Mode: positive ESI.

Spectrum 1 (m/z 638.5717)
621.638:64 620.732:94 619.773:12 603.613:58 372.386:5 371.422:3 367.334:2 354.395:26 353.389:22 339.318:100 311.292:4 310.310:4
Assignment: Tentative composition C39H76NO5+. Much of the strong signal is not assigned to this ion. Retention time: 62.0 min.

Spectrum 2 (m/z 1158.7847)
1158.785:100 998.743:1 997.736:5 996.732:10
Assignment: Tentatively CCCCCCCCCCCCCC=CC(O)C(COC1OC(CO)C(O)C(OC2OC(CO)C(O)C(O)C2O)C1OC1OC(CO)C(O)C(O)C1O)NC(=O)CCCCCCCCCCCCCCCCCCCCCCC or a related isomer (C60H113NO18, [M+Na]+). Retention time: 62.1 min.
Structure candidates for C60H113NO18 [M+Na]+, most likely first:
  CCCCCCCCCCCCCC=CC(O)C(COC1OC(CO)C(O)C(OC2OC(CO)C(O)C(O)C2O)C1OC1OC(CO)C(O)C(O)C1O)NC(=O)CCCCCCCCCCCCCCCCCCCCCCC (0.33)
  CCCCCCCCCCCCCC=CC(O)C(COC1OC(COC2OC(CO)C(OC3OC(CO)C(O)C(O)C3O)C(O)C2O)C(O)C(O)C1O)NC(=O)CCCCCCCCCCCCCCCCCCCCCCC (0.09)
  CCCCCCCCCCCCCC=CC(O)C(COC1OC(CO)C(OC2OC(CO)C(OC3OC(CO)C(O)C(O)C3O)C(O)C2O)C(O)C1O)NC(=O)CCCCCCCCCCCCCCCCCCCCCCC (0.07)
  iGb3Cer d18:1/24:0, CCCCCCCCCCCCCC=CC(O)C(COC1OC(CO)C(OC2OC(CO)C(O)C(OC3OC(CO)C(O)C(O)C3O)C2O)C(O)C1O)NC(=O)CCCCCCCCCCCCCCCCCCCCCCC (0.05)
  not listed (0.46)
Peaks:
  1158.785 = precursor
  997.736 = C53H105O16+ loss of C7H8NNaO2
  996.732 = C54H103NNaO13+ loss of C6H10O5

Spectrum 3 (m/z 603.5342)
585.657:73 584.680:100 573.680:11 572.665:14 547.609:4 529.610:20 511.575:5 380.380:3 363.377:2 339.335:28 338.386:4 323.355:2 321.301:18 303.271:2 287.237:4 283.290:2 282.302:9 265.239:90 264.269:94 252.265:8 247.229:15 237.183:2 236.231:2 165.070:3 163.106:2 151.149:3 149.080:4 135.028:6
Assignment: The ion is C39H71O4+. This scan alone may not settle the call. Much of the strong signal is not assigned to this ion. Retention time: 62.1 min.

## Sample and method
Sample origin: Homo sapiens
Mass spectrometer: LTQ Orbitrap Velos
Preparation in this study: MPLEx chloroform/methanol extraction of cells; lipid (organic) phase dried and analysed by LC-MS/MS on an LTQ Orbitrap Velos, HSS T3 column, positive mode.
Treatment: mock infection (no virus)
Time: 36 h
Method: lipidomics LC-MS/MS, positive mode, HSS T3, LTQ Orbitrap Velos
Material: primary lung fibroblasts
Project: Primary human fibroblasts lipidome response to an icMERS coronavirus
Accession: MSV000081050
